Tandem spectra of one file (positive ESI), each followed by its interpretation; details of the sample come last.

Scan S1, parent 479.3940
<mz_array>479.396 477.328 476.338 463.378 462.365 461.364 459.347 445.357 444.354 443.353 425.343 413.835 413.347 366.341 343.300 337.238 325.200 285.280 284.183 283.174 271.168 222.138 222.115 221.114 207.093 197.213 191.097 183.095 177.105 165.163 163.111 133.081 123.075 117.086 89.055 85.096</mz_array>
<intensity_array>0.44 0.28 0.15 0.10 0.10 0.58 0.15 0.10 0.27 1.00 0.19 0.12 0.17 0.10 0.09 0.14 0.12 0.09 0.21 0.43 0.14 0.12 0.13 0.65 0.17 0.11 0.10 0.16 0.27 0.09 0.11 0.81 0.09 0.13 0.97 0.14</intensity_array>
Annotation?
Tentative composition C26H55O7+. A better scan would help confirm this. Much of the strong signal is not assigned to this ion. RT 5.3 min.

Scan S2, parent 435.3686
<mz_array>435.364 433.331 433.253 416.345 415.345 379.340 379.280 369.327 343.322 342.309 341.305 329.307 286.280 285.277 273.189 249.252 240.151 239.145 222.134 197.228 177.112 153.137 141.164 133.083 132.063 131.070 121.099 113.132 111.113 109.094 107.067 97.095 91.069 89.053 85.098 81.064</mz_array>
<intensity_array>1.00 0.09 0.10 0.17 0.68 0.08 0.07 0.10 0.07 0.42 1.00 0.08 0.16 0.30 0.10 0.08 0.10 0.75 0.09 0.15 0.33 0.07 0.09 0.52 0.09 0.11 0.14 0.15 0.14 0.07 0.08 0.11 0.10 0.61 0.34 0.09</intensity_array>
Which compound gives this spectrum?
Tentatively CCCCCCCCCCCCCCOCCOCCOCCOCCOCCO or a related isomer (C24H50O6, [M+H]+). RT 5.3 min.

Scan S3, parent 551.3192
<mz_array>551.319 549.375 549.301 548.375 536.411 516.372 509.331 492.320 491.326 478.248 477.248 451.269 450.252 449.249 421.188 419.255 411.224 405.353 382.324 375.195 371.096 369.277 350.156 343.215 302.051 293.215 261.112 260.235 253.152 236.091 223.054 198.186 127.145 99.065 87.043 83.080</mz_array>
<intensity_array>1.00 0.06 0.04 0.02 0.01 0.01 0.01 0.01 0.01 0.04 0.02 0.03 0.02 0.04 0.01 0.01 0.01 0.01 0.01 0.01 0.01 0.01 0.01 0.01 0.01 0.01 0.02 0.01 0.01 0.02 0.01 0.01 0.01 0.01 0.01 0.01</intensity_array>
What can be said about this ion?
Small ions: 99.065 C3H7N4+, 87.043 C4H7O2+. No confident formula. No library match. RT 5.4 min.

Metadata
Organism or sample type: Homo sapiens
MS platform: maXis
Study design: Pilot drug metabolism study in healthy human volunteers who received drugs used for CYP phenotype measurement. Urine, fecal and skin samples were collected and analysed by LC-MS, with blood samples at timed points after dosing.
Sample: material: skin; clinical group: healthy
Title: DrugMetabolism
Accession: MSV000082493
